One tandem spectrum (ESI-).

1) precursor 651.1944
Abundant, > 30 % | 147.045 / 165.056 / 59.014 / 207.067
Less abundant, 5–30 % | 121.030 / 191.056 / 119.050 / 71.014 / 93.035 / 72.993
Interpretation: Formula candidates: C30H35O16- 0.59. The first would be C30H36O16 as [M-H]-. If C30H35O16-: fragments: 207.067 C11H11O4-, 191.056 C7H11O6-, 165.056 C9H9O3-, 147.045 C9H7O2-, 121.030 C7H5O2-, 119.050 C8H7O-, 93.035 C6H5O-, 72.993 C2HO3-, 71.014 C3H3O2-, 59.014 C2H3O2-. Collision energy 27.5.

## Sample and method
Study organism: Prunus persica
Mass spectrometer: Q Exactive
Title: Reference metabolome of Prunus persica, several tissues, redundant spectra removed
